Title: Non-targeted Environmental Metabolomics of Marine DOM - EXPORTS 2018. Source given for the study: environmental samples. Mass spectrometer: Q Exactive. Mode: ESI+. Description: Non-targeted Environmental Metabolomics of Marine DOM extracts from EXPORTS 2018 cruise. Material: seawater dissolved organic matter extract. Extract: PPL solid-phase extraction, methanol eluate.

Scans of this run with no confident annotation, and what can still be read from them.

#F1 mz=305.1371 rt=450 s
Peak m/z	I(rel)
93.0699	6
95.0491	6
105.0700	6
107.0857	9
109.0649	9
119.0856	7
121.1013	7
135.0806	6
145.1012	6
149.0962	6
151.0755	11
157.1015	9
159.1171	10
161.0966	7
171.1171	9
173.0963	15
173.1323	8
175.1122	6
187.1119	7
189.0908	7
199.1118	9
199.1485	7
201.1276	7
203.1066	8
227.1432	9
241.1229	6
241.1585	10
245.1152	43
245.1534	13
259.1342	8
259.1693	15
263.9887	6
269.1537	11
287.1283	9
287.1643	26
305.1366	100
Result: Likely formula C15H22O5 ([M+Na]+, ion C15H22NaO5+). (p = 0.77).
Peak formulas, by exact mass: 93.0699 C7H9+; 95.0491 C6H7O+; 105.0700 C8H9+; 107.0857 C8H11+; 109.0649 C7H9O+; 119.0856 C9H11+; 121.1013 C9H13+; 135.0806 C9H11O+; 145.1012 C11H13+; 149.0962 C10H13O+; 151.0755 C9H11O2+; 157.1015 C12H13+; 159.1171 C12H15+; 161.0966 C11H13O+; 171.1171 C13H15+; 173.0963 C12H13O+; 173.1323 C13H17+; 175.1122 C12H15O+; 187.1119 C13H15O+; 189.0908 C12H13O2+; 199.1118 C14H15O+; 201.1276 C14H17O+; 203.1066 C13H15O2+; 245.1152 C13H18NaO3+; 305.1366 C15H22NaO5+ precursor

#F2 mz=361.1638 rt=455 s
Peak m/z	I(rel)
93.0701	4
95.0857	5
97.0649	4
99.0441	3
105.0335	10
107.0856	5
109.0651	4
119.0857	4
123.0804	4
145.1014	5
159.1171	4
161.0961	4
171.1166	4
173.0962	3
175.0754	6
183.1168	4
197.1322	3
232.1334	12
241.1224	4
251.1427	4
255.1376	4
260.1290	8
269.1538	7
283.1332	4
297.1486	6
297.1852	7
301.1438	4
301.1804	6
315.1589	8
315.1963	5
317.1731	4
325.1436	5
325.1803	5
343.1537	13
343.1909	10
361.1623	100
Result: Neutral losses: H2O to 343.1537, 2 H2O to 325.1436, CH2O2 to 315.1589, CH2O2 + H2O to 297.1486. By mass alone: 171.1166 C13H15+, 159.1171 C12H15+, 145.1014 C11H13+, 119.0857 C9H11+, 109.0651 C7H9O+, 107.0856 C8H11+, 99.0441 C5H7O2+, 97.0649 C6H9O+, 95.0857 C7H11+, 93.0701 C7H9+.

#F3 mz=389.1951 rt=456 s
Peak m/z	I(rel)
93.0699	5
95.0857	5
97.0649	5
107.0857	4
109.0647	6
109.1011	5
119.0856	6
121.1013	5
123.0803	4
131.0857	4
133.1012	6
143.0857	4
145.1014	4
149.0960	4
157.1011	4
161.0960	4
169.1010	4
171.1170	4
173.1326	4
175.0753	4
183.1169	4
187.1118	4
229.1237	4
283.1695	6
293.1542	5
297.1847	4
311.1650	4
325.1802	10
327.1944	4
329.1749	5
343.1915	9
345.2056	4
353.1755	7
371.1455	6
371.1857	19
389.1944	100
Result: Ion formula probably C22H29O6+. (p = 0.80).
Peak formulas, by exact mass: 93.0699 C7H9+; 95.0857 C7H11+; 97.0649 C6H9O+; 107.0857 C8H11+; 109.0647 C7H9O+; 109.1011 C8H13+; 119.0856 C9H11+; 121.1013 C9H13+; 131.0857 C10H11+; 133.1012 C10H13+; 143.0857 C11H11+; 145.1014 C11H13+; 149.0960 C10H13O+; 157.1011 C12H13+; 161.0960 C11H13O+; 169.1010 C13H13+; 171.1170 C13H15+; 173.1326 C13H17+; 175.0753 C11H11O2+; 183.1169 C14H15+; 187.1118 C13H15O+; 283.1695 C19H23O2+; 293.1542 C20H21O2+; 297.1847 C20H25O2+; 311.1650 C20H23O3+; 325.1802 C21H25O3+; 329.1749 C20H25O4+; 343.1915 C21H27O4+; 345.2056 C21H29O4+; 353.1755 C22H25O4+; 371.1857 C22H27O5+; 389.1944 C22H29O6+ precursor

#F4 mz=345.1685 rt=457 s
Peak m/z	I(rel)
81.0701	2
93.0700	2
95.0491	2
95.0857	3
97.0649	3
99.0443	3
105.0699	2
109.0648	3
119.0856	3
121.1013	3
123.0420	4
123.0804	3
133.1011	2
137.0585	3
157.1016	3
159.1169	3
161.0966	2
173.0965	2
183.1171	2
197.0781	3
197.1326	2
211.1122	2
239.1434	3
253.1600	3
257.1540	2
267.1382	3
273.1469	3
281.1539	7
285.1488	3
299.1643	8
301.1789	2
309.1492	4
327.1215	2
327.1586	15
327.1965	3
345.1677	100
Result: Neutral losses: H2O to 327.1586, CO2 to 301.1789. By mass alone: 159.1169 C12H15+, 157.1016 C12H13+, 133.1011 C10H13+, 121.1013 C9H13+, 119.0856 C9H11+, 109.0648 C7H9O+, 105.0699 C8H9+, 99.0443 C5H7O2+, 97.0649 C6H9O+, 95.0857 C7H11+, 95.0491 C6H7O+, 93.0700 C7H9+, 81.0701 C6H9+. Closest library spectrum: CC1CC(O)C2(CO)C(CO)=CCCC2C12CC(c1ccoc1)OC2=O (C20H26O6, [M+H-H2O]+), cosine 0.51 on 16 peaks; too weak to name it. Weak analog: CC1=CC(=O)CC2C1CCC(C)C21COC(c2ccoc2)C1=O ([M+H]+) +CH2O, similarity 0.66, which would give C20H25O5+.

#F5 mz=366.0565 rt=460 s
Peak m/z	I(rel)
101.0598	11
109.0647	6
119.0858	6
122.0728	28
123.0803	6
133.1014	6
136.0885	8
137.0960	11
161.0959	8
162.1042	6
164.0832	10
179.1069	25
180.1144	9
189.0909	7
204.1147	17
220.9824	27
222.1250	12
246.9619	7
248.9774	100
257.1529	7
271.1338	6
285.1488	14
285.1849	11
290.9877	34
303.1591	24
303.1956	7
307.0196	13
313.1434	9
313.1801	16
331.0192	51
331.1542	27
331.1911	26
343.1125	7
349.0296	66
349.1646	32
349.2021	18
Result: Neutral losses: NH3 to 349.0296, H2O + NH3 to 331.0192. By mass alone: 137.0960 C9H13O+, 133.1014 C10H13+, 119.0858 C9H11+, 109.0647 C7H9O+, 101.0598 C5H9O2+. Candidate ion formulas, none certain: C17H17ClNO4S+ (score 0.28, explains 60%); C10H18NNaO10P+ (score 0.23, explains 56%).

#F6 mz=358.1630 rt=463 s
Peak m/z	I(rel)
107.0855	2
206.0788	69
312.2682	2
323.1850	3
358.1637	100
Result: Ion formula probably C18H25NNaO5+. (p = 0.89).
Peak formulas, by exact mass: 206.0788 C9H13NNaO3+; 358.1637 C18H25NNaO5+ precursor

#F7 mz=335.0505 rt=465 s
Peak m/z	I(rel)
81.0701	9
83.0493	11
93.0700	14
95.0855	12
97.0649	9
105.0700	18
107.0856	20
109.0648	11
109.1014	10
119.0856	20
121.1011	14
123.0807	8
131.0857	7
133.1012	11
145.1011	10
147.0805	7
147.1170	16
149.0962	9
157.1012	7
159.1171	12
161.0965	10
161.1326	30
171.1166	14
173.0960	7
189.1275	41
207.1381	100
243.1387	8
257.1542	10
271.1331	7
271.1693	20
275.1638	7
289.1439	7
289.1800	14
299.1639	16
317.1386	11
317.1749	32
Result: By mass alone: 133.1012 C10H13+, 131.0857 C10H11+, 121.1011 C9H13+, 119.0856 C9H11+, 109.1014 C8H13+, 109.0648 C7H9O+, 107.0856 C8H11+, 105.0700 C8H9+, 97.0649 C6H9O+, 95.0855 C7H11+, 93.0700 C7H9+, 83.0493 C5H7O+, 81.0701 C6H9+.

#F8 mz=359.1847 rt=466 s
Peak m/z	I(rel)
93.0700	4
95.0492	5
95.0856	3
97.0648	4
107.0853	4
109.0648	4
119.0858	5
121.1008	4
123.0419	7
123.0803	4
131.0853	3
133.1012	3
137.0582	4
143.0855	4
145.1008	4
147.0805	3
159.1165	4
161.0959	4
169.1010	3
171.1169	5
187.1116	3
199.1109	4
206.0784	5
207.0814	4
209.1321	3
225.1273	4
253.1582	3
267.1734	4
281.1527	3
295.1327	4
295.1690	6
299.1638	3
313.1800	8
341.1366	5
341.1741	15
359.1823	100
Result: Neutral losses: H2O to 341.1741, CH2O2 to 313.1800, C2H4O2 to 299.1638, CH2O2 + H2O to 295.1690. By mass alone: 171.1169 C13H15+, 169.1010 C13H13+, 159.1165 C12H15+, 145.1008 C11H13+, 143.0855 C11H11+, 133.1012 C10H13+, 131.0853 C10H11+, 121.1008 C9H13+, 119.0858 C9H11+, 109.0648 C7H9O+, 107.0853 C8H11+, 97.0648 C6H9O+, 95.0856 C7H11+, 95.0492 C6H7O+, 93.0700 C7H9+.

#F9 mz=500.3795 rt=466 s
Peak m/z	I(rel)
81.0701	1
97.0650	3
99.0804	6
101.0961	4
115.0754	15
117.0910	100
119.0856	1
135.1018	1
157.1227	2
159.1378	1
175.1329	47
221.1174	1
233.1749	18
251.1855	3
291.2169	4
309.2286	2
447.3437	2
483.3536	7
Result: [M+NH4]+ of C24H50O9, probably PPG (8), CC(O)COC(C)COC(C)COC(C)COC(C)COC(C)COC(C)COC(C)CO. Likely class: Organooxygen compounds. (p = 0.77).
Peak formulas, by exact mass: 99.0804 C6H11O+; 115.0754 C6H11O2+; 117.0910 C6H13O2+; 175.1329 C9H19O3+; 233.1749 C12H25O4+; 483.3536 C24H51O9+
Possible structures for C24H50O9 [M+NH4]+ (probability): PPG (8), CC(O)COC(C)COC(C)COC(C)COC(C)COC(C)COC(C)COC(C)CO 0.77; OCCCOCCCOCCCOCCCOCCCOCCCOCCCOCCCO 0.05; CC(O)COC(C)COC(C)COC(C)COCC(C)OCC(C)OCC(C)OCC(C)O 0.04; not listed 0.14

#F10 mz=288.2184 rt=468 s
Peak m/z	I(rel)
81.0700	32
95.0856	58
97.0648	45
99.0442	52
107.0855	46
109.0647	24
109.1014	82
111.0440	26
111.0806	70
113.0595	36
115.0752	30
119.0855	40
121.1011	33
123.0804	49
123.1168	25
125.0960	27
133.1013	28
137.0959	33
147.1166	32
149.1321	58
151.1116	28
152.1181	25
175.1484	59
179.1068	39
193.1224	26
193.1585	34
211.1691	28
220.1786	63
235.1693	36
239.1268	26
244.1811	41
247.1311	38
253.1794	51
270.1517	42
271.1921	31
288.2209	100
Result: Neutral losses: NH3 to 271.1921. By mass alone: 152.1181 C8H14N3+, 125.0960 C8H13O+, 123.1168 C9H15+, 115.0752 C6H11O2+, 113.0595 C6H9O2+, 111.0806 C7H11O+, 109.1014 C8H13+, 99.0442 C5H7O2+, 97.0648 C6H9O+, 95.0856 C7H11+, 81.0700 C6H9+.

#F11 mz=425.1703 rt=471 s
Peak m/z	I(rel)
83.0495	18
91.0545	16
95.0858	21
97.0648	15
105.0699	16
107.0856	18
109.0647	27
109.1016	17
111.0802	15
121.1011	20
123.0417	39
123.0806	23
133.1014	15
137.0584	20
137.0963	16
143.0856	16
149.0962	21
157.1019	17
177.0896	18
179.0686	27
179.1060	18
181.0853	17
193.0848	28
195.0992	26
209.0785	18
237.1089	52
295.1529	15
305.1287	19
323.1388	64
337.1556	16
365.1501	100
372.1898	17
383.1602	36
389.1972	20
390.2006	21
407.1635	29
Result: Likely formula C23H24N2O6 ([M+H]+, ion C23H25N2O6+). This scan alone may not settle the call. (p = 0.74).
Peak formulas, by exact mass: 83.0495 C5H7O+; 91.0545 C7H7+; 95.0858 C7H11+; 97.0648 C6H9O+; 105.0699 C8H9+; 107.0856 C8H11+; 109.0647 C7H9O+; 109.1016 C8H13+; 111.0802 C7H11O+; 121.1011 C9H13+; 133.1014 C10H13+; 137.0963 C9H13O+; 143.0856 C11H11+; 149.0962 C10H13O+; 157.1019 C12H13+; 179.1060 C11H15O2+; 181.0853 C10H13O3+; 237.1089 C8H17N2O6+; 305.1287 C19H17N2O2+; 323.1388 C19H19N2O3+; 337.1556 C20H21N2O3+; 365.1501 C21H21N2O4+; 383.1602 C21H23N2O5+

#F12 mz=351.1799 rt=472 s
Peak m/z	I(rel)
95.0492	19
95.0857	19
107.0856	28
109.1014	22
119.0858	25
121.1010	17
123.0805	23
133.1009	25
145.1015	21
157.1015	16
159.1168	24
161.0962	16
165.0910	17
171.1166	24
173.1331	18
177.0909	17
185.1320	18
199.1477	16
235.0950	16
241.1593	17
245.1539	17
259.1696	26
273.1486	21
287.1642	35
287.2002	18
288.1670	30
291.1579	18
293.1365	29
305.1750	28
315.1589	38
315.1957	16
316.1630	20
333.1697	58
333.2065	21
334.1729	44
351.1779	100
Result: Neutral losses: H2O to 333.1697, 2 H2O to 315.1589, CH2O2 to 305.1750, CH2O2 + H2O to 287.1642. By mass alone: 173.1331 C13H17+, 171.1166 C13H15+, 159.1168 C12H15+, 157.1015 C12H13+, 145.1015 C11H13+, 133.1009 C10H13+, 121.1010 C9H13+, 119.0858 C9H11+, 109.1014 C8H13+, 107.0856 C8H11+, 95.0857 C7H11+, 95.0492 C6H7O+.

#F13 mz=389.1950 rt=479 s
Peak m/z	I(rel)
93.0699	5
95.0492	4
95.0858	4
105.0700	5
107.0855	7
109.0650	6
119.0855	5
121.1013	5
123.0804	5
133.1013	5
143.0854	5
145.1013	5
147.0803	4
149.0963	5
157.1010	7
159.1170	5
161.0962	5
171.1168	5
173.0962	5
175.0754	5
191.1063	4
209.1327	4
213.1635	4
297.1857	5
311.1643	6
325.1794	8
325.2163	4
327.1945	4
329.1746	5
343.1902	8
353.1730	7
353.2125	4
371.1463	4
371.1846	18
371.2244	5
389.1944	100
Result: Likely formula C22H28O6 ([M+H]+, ion C22H29O6+). This scan alone may not settle the call. (p = 0.72).
Peak formulas, by exact mass: 93.0699 C7H9+; 95.0492 C6H7O+; 95.0858 C7H11+; 105.0700 C8H9+; 107.0855 C8H11+; 109.0650 C7H9O+; 119.0855 C9H11+; 121.1013 C9H13+; 133.1013 C10H13+; 143.0854 C11H11+; 145.1013 C11H13+; 147.0803 C10H11O+; 149.0963 C10H13O+; 157.1010 C12H13+; 159.1170 C12H15+; 161.0962 C11H13O+; 171.1168 C13H15+; 173.0962 C12H13O+; 175.0754 C11H11O2+; 191.1063 C12H15O2+; 209.1327 C16H17+; 213.1635 C16H21+; 297.1857 C20H25O2+; 311.1643 C20H23O3+; 325.1794 C21H25O3+; 327.1945 C21H27O3+; 329.1746 C20H25O4+; 343.1902 C21H27O4+; 371.1846 C22H27O5+; 389.1944 C22H29O6+ precursor
Possible structures for C22H28O6 [M+H]+ (probability): Quassin, COC1=CC(C)C2CC3OC(=O)CC4C(C)=C(OC)C(=O)C(C2(C)C1=O)C34C 0.36; COC1=CC(C)C2CC3OC(=O)C=C4C(C)C5OCOC5C(C43C)C2(C)C1=O 0.09; COC1=CC(C)C2CC3OC(=O)CC4C(C)=C(CO)C(=O)C(C2(C)C1=O)C34C 0.04; not listed 0.51

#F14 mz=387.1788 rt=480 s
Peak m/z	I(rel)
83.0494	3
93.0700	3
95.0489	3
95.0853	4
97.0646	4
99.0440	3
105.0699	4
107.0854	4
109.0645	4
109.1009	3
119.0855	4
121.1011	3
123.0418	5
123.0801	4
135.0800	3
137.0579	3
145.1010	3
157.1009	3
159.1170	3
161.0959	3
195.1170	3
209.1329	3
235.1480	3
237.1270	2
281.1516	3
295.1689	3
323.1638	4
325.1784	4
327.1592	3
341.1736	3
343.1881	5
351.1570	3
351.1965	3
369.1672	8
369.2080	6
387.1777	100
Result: Ion formula probably C20H28NaO6+. (p = 0.55).
Peak formulas, by exact mass: 83.0494 C5H7O+; 93.0700 C7H9+; 95.0489 C6H7O+; 95.0853 C7H11+; 97.0646 C6H9O+; 99.0440 C5H7O2+; 105.0699 C8H9+; 107.0854 C8H11+; 109.0645 C7H9O+; 109.1009 C8H13+; 119.0855 C9H11+; 121.1011 C9H13+; 123.0418 C5H8NaO2+; 135.0800 C9H11O+; 137.0579 C6H10NaO2+; 145.1010 C11H13+; 157.1009 C12H13+; 159.1170 C12H15+; 161.0959 C11H13O+; 195.1170 C15H15+; 209.1329 C16H17+; 235.1480 C18H19+; 237.1270 C17H17O+; 281.1516 C17H22NaO2+; 295.1689 C20H23O2+; 325.1784 C19H26NaO3+; 327.1592 C20H23O4+; 341.1736 C19H26NaO4+; 343.1881 C19H28NaO4+; 369.1672 C20H26NaO5+; 387.1777 C20H28NaO6+ precursor

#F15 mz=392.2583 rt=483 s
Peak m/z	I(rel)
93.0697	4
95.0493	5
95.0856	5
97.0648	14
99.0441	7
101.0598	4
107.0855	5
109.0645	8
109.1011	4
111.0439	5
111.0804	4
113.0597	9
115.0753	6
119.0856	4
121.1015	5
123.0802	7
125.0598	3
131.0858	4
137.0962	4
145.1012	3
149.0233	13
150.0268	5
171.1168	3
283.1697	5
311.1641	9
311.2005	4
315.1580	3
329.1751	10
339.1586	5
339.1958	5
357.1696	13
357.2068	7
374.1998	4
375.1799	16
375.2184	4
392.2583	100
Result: By mass alone: 171.1168 C13H15+, 145.1012 C11H13+, 137.0962 C9H13O+, 131.0858 C10H11+, 125.0598 C7H9O2+, 121.1015 C9H13+, 119.0856 C9H11+, 115.0753 C6H11O2+, 113.0597 C6H9O2+, 111.0804 C7H11O+, 111.0439 C6H7O2+, 109.1011 C8H13+, 109.0645 C7H9O+, 107.0855 C8H11+, 101.0598 C5H9O2+, 99.0441 C5H7O2+, 97.0648 C6H9O+, 95.0856 C7H11+, 95.0493 C6H7O+, 93.0697 C7H9+.

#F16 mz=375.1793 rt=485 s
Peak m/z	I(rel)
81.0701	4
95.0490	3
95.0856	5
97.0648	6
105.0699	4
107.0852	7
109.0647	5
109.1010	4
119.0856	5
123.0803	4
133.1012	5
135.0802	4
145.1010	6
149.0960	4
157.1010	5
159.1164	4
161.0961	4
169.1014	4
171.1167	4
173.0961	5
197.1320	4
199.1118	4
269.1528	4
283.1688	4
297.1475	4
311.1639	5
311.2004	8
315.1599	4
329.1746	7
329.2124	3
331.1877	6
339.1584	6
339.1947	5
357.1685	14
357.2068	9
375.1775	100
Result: Neutral losses: H2O to 357.1685, 2 H2O to 339.1584, CH2O2 to 329.1746, CH2O2 + H2O to 311.1639. By mass alone: 171.1167 C13H15+, 169.1014 C13H13+, 159.1164 C12H15+, 157.1010 C12H13+, 149.0960 C10H13O+, 145.1010 C11H13+, 135.0802 C9H11O+, 133.1012 C10H13+, 119.0856 C9H11+, 109.1010 C8H13+, 109.0647 C7H9O+, 107.0852 C8H11+, 105.0699 C8H9+, 97.0648 C6H9O+, 95.0856 C7H11+, 95.0490 C6H7O+, 81.0701 C6H9+.
